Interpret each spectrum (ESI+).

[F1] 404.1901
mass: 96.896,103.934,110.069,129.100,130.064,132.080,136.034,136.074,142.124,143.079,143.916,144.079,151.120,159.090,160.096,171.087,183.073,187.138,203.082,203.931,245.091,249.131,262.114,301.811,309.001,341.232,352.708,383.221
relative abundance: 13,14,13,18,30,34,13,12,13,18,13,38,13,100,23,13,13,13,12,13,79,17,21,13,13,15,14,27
Best ion formula, uncertain: C19H26N5O5+. A better scan would help confirm this. (p = 0.73). Retention time: 2.3 min.
Annotated peaks: 130.064 C9H8N+ | 132.080 C9H10N+ | 159.090 C10H11N2+ | 171.087 C6H11N4O2+ | 203.082 C11H11N2O2+ | 245.091 C13H13N2O3+ | 262.114 C8H16N5O5+

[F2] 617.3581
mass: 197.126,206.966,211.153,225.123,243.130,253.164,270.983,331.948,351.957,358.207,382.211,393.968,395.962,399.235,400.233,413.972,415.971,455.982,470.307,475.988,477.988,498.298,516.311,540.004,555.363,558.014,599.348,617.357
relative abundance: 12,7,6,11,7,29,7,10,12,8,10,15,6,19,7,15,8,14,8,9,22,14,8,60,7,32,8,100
Ion C26H49N8O9+, likely [M+H]+ of C26H48N8O9; structure open. Retention time: 2.5 min.

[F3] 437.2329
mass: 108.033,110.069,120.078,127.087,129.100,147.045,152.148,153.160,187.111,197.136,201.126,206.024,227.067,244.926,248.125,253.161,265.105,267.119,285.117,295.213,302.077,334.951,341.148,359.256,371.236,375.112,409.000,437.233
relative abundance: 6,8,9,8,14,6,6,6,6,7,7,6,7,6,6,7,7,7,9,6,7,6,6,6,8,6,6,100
Composition C18H38NaO10+; not identified further. Another ion of the same compound would help confirm this. Retention time: 2.5 min.

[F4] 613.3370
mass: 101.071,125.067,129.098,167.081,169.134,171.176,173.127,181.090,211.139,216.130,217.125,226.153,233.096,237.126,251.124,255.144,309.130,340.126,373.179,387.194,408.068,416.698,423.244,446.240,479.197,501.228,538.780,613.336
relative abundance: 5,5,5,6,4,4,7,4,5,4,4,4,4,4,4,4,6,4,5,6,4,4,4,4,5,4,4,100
Best ion formula, uncertain: C26H54NaO14+. Another ion of the same compound would help confirm this. Retention time: 2.7 min.

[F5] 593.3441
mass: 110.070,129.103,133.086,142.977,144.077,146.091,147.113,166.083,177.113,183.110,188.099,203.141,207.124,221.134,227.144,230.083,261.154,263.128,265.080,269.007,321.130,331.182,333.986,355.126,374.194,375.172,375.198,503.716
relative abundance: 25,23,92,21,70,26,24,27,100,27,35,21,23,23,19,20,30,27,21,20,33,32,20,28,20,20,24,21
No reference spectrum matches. Formula: undetermined. Low-mass fragments fit 146.091 C5H12N3O2+, 129.103 C6H13N2O+. Retention time: 2.9 min.

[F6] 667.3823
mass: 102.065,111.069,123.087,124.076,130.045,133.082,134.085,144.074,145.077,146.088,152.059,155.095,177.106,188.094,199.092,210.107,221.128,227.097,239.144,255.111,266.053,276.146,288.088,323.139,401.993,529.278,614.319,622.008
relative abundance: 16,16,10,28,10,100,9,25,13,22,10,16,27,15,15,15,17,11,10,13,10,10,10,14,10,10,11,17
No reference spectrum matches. Formula: undetermined. Low-mass fragments fit 124.076 C7H10NO+, 102.065 C3H8N3O+. Retention time: 3.1 min.

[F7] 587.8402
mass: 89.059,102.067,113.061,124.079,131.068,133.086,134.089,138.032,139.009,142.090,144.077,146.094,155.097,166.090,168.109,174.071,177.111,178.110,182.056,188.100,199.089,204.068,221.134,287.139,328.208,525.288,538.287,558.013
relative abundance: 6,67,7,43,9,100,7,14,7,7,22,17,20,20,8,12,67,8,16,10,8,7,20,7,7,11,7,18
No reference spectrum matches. Formula: undetermined. Low-mass fragments fit 113.061 C6H9O2+, 89.059 C4H9O2+. Retention time: 3.1 min.

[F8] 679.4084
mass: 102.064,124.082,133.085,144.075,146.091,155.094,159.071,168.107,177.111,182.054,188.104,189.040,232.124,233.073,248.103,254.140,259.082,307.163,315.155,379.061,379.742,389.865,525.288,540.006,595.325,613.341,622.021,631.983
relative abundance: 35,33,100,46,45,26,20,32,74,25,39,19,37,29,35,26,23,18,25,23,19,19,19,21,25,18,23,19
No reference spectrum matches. Formula: undetermined. Low-mass fragments fit 144.075 C5H10N3O2+, 102.064 C3H8N3O+. Retention time: 3.5 min.

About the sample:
Source: Homo sapiens
Acquired on: maXis
Preparation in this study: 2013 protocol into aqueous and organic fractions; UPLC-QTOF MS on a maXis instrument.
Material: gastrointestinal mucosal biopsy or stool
Method: organic extract, maXis
Dataset: Human dataset
Accession: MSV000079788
